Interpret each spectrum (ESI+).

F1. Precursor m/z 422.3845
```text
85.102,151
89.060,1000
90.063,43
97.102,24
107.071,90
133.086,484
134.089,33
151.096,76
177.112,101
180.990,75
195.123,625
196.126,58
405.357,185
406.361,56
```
Tentatively 2-[2-[2-(2-pentadecoxyethoxy)ethoxy]ethoxy]ethanol, CCCCCCCCCCCCCCCOCCOCCOCCOCCO or a related isomer (C23H48O5, [M+NH4]+). Class: Organooxygen compounds. Elutes at 353 s.
Candidates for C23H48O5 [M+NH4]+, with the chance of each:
- 2-[2-[2-(2-pentadecoxyethoxy)ethoxy]ethoxy]ethanol, CCCCCCCCCCCCCCCOCCOCCOCCOCCO (0.53)
- something else (0.47)
Peaks:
- 405.357: C23H49O5+
- 195.123: C8H19O5+
- 151.096: C6H15O4+
- 107.071: C4H11O3+
- 85.102: C6H13+

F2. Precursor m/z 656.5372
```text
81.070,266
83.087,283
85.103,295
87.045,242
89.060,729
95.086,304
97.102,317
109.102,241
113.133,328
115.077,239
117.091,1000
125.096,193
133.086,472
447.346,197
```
Small ions: 117.091 C6H13O2+, 113.133 C8H17+, 109.102 C8H13+, 97.102 C7H13+, 95.086 C7H11+, 89.060 C4H9O2+, 87.045 C4H7O2+, 81.070 C6H9+. Possible markers: 89.060 (polyethylene glycol unit). Formula: undetermined. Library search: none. Elutes at 353 s.

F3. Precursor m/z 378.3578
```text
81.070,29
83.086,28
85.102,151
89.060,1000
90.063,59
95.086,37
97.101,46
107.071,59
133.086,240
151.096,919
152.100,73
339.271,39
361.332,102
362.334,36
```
Tentatively 2-[2-(2-pentadecoxyethoxy)ethoxy]ethanol, CCCCCCCCCCCCCCCOCCOCCOCCO or a related isomer (C21H44O4, [M+NH4]+). Elutes at 355 s.
Candidates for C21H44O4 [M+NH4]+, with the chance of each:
- 2-[2-(2-pentadecoxyethoxy)ethoxy]ethanol, CCCCCCCCCCCCCCCOCCOCCOCCO (0.65)
- something else (0.35)
Peaks:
- 361.332: C21H45O4+
- 151.096: C6H15O4+
- 107.071: C4H11O3+
- 97.101: C7H13+
- 85.102: C6H13+

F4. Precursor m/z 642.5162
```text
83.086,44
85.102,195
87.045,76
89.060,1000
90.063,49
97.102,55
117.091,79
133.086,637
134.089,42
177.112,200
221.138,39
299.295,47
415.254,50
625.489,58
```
Tentatively CCCCCCCCCCCCCCCOCCOCCOCCOCCOCCOCCOCCOCCOCCO or a related isomer (C33H68O10, [M+NH4]+). Elutes at 353 s.
Candidates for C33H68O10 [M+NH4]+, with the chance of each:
- CCCCCCCCCCCCCCCOCCOCCOCCOCCOCCOCCOCCOCCOCCO (0.52)
- something else (0.48)
Peaks:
- 625.489: C33H69O10+
- 415.254: C18H39O10+
- 299.295: C19H39O2+
- 177.112: C8H17O4+
- 117.091: C6H13O2+
- 97.102: C7H13+
- 89.060: C4H9O2+
- 87.045: C4H7O2+
- 85.102: C6H13+
- 83.086: C6H11+

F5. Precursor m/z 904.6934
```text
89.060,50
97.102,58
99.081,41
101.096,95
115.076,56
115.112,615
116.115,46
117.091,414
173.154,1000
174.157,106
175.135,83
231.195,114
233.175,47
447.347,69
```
Tentative composition C46H98NO15+. Elutes at 355 s.
Candidates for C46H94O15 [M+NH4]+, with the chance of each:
- CCCCOCC(C)OCC(C)OCC(C)OCC(C)OCC(C)OCC(C)OCC(C)OCC(C)OCC(C)OCC(C)OCC(C)OCC(C)OCC(C)OCC(C)O (0.43)
- CCCCOC(C)COC(C)COC(C)COC(C)COC(C)COC(C)COC(C)COC(C)COC(C)COC(C)COC(C)COC(C)COC(C)COC(C)CO (0.09)
- something else (0.48)
Peaks:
- 447.347: C28H47O4+
- 233.175: C12H25O4+
- 231.195: C13H27O3+
- 173.154: C10H21O2+
- 117.091: C6H13O2+
- 115.112: C7H15O+
- 115.076: C6H11O2+
- 101.096: C6H13O+
- 99.081: C6H11O+
- 97.102: C7H13+
- 89.060: C4H9O2+

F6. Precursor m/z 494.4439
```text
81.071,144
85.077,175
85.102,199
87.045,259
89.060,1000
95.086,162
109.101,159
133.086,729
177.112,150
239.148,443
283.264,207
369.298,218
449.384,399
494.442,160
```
Small ions: 109.101 C8H13+, 95.086 C7H11+, 89.060 C4H9O2+, 87.045 C4H7O2+, 85.102 C6H13+, 85.077 C4H9N2+. Possible markers: 89.060 (polyethylene glycol unit). Formula: undetermined. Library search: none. Elutes at 354 s.

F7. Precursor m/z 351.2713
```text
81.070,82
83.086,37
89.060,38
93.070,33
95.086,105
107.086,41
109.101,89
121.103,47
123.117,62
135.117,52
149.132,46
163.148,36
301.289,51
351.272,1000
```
Small ions: 163.148 C12H19+, 149.132 C11H17+, 135.117 C10H15+, 123.117 C9H15+, 109.101 C8H13+, 107.086 C8H11+, 95.086 C7H11+, 93.070 C7H9+, 89.060 C4H9O2+, 81.070 C6H9+. Possible markers: 89.060 (polyethylene glycol unit). Formula: undetermined. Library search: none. Elutes at 354 s.

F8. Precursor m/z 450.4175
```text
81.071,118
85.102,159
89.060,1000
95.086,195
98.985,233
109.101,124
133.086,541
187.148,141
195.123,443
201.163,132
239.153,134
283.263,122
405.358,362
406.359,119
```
Small ions: 109.101 C8H13+, 95.086 C7H11+, 89.060 C4H9O2+, 85.102 C6H13+, 81.071 C6H9+. Possible markers: 89.060 (polyethylene glycol unit). Formula: undetermined. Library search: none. Elutes at 354 s.

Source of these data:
Listed for the study as a whole: Homo sapiens, environmental samples
Instrument: Orbitrap (Q-Exactive)
Preparation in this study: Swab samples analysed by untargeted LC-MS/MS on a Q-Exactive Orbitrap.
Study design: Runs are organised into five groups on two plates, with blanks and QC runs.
This injection: material: swab
